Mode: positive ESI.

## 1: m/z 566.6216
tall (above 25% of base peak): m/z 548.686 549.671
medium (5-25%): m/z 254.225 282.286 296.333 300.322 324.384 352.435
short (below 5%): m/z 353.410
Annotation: Reads as inorganic or metal-containing ion. Retention time: 4151 s.

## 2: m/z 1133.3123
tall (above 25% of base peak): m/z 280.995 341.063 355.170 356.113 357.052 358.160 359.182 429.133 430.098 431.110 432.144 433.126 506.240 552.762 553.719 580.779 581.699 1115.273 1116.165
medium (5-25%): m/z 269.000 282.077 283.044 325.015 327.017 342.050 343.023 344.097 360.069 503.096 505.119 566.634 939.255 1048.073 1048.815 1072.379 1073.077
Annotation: Reads as siloxane background ion. This scan alone may not settle the call. Retention time: 4141 s.

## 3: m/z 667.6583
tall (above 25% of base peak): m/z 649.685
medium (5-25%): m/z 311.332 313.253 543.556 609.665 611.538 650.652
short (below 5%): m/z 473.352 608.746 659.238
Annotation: Ion formula probably C43H87O4+. This scan alone may not settle the call. Some main peaks are unassigned, so the spectrum may be mixed. Retention time: 4155 s.

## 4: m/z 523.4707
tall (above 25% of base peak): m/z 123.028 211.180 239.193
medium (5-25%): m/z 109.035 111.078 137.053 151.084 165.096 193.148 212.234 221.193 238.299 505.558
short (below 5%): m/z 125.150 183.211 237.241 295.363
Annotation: Composition C33H63O4+; not identified further. This scan alone may not settle the call. Some main peaks are unassigned, so the spectrum may be mixed. Retention time: 4174 s.

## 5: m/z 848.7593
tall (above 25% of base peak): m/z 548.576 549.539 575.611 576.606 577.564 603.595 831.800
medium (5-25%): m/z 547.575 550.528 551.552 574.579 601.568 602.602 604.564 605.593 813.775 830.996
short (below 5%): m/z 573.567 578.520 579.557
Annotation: Ion formula probably C53H100NO6+. The selected precursor is its M+2 isotope peak. Retention time: 4183 s.

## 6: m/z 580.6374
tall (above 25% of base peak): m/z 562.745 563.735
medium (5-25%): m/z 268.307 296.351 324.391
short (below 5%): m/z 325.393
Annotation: Reads as inorganic or metal-containing ion. Retention time: 4182 s.

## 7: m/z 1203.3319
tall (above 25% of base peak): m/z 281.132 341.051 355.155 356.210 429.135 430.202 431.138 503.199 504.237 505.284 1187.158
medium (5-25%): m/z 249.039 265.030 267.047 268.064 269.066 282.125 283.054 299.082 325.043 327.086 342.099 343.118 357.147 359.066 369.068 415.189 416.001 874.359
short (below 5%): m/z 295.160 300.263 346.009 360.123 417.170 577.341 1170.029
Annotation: Reads as siloxane background ion. This scan alone may not settle the call. Retention time: 4170 s.

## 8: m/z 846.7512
tall (above 25% of base peak): m/z 547.565 575.611 [C40H79O+]
medium (5-25%): m/z 603.620 829.784
short (below 5%): m/z 524.617 549.603 577.608 601.622
Annotation: Ion formula probably C53H100NO6+. Retention time: 4177 s.

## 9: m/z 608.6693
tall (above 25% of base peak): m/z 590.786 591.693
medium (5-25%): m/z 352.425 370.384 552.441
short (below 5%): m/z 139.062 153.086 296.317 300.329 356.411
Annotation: Ion formula probably C41H86NO+. This scan alone may not settle the call. Some main peaks are unassigned, so the spectrum may be mixed. Retention time: 4150 s.

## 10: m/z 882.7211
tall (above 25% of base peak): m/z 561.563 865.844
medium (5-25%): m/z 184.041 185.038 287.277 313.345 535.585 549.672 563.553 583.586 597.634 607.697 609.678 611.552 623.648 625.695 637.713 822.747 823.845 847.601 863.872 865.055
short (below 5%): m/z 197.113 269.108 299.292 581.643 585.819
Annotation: Ion formula probably C52H99NO7P+. The selected precursor is its M+2 isotope peak. Retention time: 4158 s.

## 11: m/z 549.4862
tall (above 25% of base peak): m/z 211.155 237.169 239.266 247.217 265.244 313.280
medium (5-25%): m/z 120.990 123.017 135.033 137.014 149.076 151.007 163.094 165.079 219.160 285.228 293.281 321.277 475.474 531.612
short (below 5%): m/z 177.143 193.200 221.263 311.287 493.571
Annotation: Composition C35H65O4+; not identified further. This scan alone may not settle the call. Some main peaks are unassigned, so the spectrum may be mixed. Retention time: 4173 s.

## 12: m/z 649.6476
tall (above 25% of base peak): m/z 95.085 [C7H11+] 109.101 [C8H13+] 239.237 [C16H31O+] 649.648 [C43H85O3+ (precursor)]
medium (5-25%): m/z 97.101 [C7H13+] 99.116 [C7H15+] 111.117 [C8H15+] 113.132 [C8H17+] 123.117 [C9H15+] 125.133 [C9H17+] 127.148 [C9H19+] 137.132 [C10H17+] 141.164 [C10H21+] 151.148 [C11H19+] 155.179 [C11H23+] 221.226 [C16H29+] 257.247 [C16H33O2+] 295.300 [C20H39O+] 297.279 [C19H37O2+]
short (below 5%): m/z 131.085 139.148 [C10H19+] 165.164 [C12H21+] 169.195 [C12H25+] 179.182 183.211 [C13H27+] 197.225 [C14H29+] 211.243 240.242 313.273 [C19H37O3+] 323.328 375.398 [C27H51+] 441.261 443.375 526.495 573.387 647.671
Annotation: Ion formula probably C43H85O3+. Another ion of the same compound would help confirm this. Retention time: 4152 s.

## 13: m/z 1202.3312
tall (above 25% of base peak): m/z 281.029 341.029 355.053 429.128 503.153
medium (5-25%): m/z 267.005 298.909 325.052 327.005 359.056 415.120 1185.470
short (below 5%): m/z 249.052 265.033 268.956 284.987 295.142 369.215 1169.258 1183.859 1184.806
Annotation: Reads as siloxane background ion. This scan alone may not settle the call. Retention time: 4171 s.

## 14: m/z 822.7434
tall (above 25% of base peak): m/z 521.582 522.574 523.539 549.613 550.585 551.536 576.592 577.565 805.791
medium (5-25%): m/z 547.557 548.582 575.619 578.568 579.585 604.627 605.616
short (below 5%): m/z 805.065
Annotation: Ion formula probably C51H98NO6+. The selected precursor is its M+2 isotope peak. Retention time: 4175 s.

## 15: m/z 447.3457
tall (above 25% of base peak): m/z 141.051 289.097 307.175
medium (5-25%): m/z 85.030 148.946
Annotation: Composition C28H47O4+; not identified further. This scan alone may not settle the call. Some main peaks are unassigned, so the spectrum may be mixed. Retention time: 4145 s.

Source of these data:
Source: Homo sapiens
Acquired on: LTQ Orbitrap Velos
Material: Calu-3 2B4 cells
Time: 3 hours
Treatment: MERS-CoV delta35 mutant infection
Method: lipidomics, positive mode
Study: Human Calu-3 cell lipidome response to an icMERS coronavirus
